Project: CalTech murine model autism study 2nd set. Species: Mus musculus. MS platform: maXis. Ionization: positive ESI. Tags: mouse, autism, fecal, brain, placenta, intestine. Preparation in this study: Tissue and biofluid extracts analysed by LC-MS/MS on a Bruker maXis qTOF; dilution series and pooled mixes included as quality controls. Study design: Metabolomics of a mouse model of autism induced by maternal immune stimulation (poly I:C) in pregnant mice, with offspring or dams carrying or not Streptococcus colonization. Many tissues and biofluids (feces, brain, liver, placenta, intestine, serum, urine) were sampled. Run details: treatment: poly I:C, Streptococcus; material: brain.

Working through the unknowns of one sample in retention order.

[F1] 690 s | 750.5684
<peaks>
86.0974 -> 135 <C5H12N+>
146.9838 -> 596
173.1343 -> 124 <C13H17+>
184.0764 -> 999 <C12H10NO+>
185.0776 -> 138
203.0586 -> 153
364.2611 -> 223 <C22H36O4+•>
385.2761 -> 565
386.2822 -> 138
551.5081 -> 234 <C35H67O4+>
609.5231 -> 312 <C34H74O6P+>
610.5364 -> 150 <C37H73NO3P+>
697.4824 -> 185
709.3864 -> 120
747.4860 -> 314
747.6039 -> 116
748.5297 -> 377
748.5875 -> 166
</peaks>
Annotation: Ion formula probably C40H81NO9P+. Likely class: Glycerophospholipids. (p = 0.69)

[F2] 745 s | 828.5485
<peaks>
86.0937 -> 79
146.9848 -> 377 <C4H4O4P+>
163.0028 -> 46
169.1036 -> 53 <C13H13+>
184.0802 -> 74
207.9978 -> 43
623.5129 -> 101
627.5193 -> 52
645.4851 -> 318
646.4863 -> 120
649.5121 -> 68
756.5366 -> 61
769.4771 -> 278
770.4745 -> 126 <C42H70NNaO8P+>
774.4879 -> 65
824.5552 -> 57
825.5562 -> 123
828.5534 -> 999 <C46H80NNaO8P+ (precursor)>
</peaks>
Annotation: Ion formula probably C46H80NNaO8P+. A better scan would help confirm this. (p = 0.66)

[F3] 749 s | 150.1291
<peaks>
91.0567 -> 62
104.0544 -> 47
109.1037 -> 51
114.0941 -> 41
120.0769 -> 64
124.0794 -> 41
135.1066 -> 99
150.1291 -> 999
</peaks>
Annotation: Ion formula probably C10H16N+. A better scan would help confirm this.

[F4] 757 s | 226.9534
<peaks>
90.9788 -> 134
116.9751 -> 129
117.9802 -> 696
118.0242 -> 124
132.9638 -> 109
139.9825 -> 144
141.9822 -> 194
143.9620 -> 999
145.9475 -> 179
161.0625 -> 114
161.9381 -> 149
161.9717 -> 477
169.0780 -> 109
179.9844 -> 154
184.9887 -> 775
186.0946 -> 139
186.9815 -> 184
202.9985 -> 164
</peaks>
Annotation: Reads as inorganic or metal-containing ion. (p = 0.80)

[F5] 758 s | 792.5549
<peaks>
86.0978 -> 50 <C5H12N+>
119.0886 -> 88
143.0914 -> 54
184.0747 -> 465 <C5H15NO4P+>
185.0851 -> 53
341.3143 -> 54
605.5599 -> 126
651.4644 -> 87
651.5370 -> 999
652.5404 -> 509
653.5342 -> 124 <C39H74O5P+>
747.4771 -> 71
788.5842 -> 55
788.6154 -> 105
789.6136 -> 113
790.5771 -> 72
790.6140 -> 77
792.5569 -> 774 <C45H79NO8P+ (precursor)>
</peaks>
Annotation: Ion formula probably C45H79NO8P+. Likely class: Glycerophospholipids. (p = 0.89)

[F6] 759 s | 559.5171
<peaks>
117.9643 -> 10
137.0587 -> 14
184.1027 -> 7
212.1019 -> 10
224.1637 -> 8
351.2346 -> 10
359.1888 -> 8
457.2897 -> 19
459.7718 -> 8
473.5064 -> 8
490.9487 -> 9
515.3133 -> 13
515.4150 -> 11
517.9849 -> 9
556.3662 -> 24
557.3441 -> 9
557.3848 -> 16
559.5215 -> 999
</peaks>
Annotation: Composition C34H68N2NaO2+; not identified further. Another ion of the same compound would help confirm this.

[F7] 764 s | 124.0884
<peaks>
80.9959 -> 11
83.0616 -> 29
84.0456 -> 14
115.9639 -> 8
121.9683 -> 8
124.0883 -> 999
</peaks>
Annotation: Ion formula probably C6H10N3+. A better scan would help confirm this.

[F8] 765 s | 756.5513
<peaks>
125.0009 -> 49 <C2H6O4P+>
146.9823 -> 78
184.0754 -> 999 <C5H15NO4P+>
185.0805 -> 42
697.4792 -> 51
756.5510 -> 159
</peaks>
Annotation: Ion formula probably C42H79NO8P+. A better scan would help confirm this. (p = 0.51)

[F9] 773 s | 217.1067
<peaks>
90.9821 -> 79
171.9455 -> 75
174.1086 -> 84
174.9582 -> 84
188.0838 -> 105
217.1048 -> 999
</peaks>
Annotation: Reads as inorganic or metal-containing ion. A better scan would help confirm this. (p = 0.60)

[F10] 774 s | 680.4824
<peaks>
251.0471 -> 58 <C12H12O4P+>
327.0799 -> 101 <C18H16O4P+>
383.1446 -> 143 <C22H24O4P+>
384.1427 -> 31
439.2065 -> 219 <C26H32O4P+>
440.2065 -> 74
441.2170 -> 34
495.2706 -> 476 <C30H40O4P+>
496.2744 -> 125
551.3309 -> 292 <C34H48O4P+>
552.3336 -> 87
607.3944 -> 469 <C38H56O4P+>
608.3961 -> 133
663.4573 -> 999 <C42H64O4P+>
664.4613 -> 454
665.4680 -> 69
677.4150 -> 192
678.4115 -> 110
</peaks>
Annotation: Likely Tris(2,4-di-tert-butylphenyl)phosphate, CC(C)(C)c1ccc(OP(=O)(Oc2ccc(C(C)(C)C)cc2C(C)(C)C)Oc2ccc(C(C)(C)C)cc2C(C)(C)C)c(C(C)(C)C)c1 or a close isomer (C42H63O4P, [M+NH4]+). Likely class: Organic phosphoric acids and derivatives. (p = 0.83).
Chance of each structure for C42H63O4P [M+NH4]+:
  0.39 Tris(2,4-di-tert-butylphenyl)phosphate, CC(C)(C)c1ccc(OP(=O)(Oc2ccc(C(C)(C)C)cc2C(C)(C)C)Oc2ccc(C(C)(C)C)cc2C(C)(C)C)c(C(C)(C)C)c1
  0.61 other

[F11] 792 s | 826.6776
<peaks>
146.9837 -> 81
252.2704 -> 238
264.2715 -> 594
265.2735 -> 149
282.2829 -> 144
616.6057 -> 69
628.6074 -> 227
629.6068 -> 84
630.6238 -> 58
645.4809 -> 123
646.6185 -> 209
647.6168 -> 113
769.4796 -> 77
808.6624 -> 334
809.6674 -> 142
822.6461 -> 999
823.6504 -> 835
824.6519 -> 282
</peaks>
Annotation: Ion formula probably C48H92NO9+.

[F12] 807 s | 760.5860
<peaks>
184.0752 -> 999 <C5H15NO4P+>
185.0788 -> 56
756.5549 -> 67
756.9940 -> 69
757.5508 -> 95
760.5858 -> 631 <C42H83NO8P+ (precursor)>
</peaks>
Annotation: Probably PC 34:1, C42H82NO8P, as [M+H]+. A better scan would help confirm this. (p = 0.83)

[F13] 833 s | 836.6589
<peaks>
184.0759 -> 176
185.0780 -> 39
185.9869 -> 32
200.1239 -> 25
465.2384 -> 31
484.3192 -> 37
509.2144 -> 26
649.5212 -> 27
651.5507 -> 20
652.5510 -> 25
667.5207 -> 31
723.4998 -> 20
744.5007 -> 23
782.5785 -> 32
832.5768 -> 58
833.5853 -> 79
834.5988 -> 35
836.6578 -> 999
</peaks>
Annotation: Ion formula probably C49H91NO7P+.

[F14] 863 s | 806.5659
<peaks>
86.0985 -> 44
146.9835 -> 39
184.0741 -> 999 <C5H15NO4P+>
185.0773 -> 99
186.0756 -> 35
802.5790 -> 31
804.5901 -> 36
806.5670 -> 274 <C46H81NO8P+ (precursor)>
</peaks>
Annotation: Probably PC 38:6, C46H80NO8P, as [M+H]+. A better scan would help confirm this. (p = 0.73)

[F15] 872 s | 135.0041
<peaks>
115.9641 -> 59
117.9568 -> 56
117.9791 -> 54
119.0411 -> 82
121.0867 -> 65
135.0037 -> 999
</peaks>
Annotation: Reads as inorganic or metal-containing ion. A better scan would help confirm this. (p = 0.65)

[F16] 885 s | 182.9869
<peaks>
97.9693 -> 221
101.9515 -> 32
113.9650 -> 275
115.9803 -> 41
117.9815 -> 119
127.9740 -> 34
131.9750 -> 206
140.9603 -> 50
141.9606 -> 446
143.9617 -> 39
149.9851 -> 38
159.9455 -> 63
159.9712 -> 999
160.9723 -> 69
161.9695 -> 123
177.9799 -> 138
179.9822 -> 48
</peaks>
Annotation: Reads as inorganic or metal-containing ion. (p = 0.80)

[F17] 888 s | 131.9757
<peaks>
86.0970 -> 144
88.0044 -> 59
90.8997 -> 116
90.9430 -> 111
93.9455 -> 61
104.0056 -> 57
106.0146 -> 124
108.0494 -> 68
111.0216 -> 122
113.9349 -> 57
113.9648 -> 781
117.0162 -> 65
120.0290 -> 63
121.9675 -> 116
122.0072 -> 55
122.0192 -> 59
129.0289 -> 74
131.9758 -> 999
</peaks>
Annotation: Likely iron adduct ion: FeC2H6NO2+. A better scan would help confirm this. (p = 0.87)

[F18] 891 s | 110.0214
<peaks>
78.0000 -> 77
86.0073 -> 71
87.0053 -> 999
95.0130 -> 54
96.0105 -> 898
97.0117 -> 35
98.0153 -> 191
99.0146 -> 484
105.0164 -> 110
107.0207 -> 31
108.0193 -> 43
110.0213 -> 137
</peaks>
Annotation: Likely magnesium adduct ion: MgC2H4N3O+. A better scan would help confirm this. (p = 0.90)

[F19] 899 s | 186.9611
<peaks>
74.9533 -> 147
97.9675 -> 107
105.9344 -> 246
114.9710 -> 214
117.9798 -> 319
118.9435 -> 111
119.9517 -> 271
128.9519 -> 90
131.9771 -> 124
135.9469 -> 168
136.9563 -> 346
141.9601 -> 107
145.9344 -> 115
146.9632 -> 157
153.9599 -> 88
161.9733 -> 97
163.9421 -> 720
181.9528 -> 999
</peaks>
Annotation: Reads as inorganic or metal-containing ion. (p = 0.80)
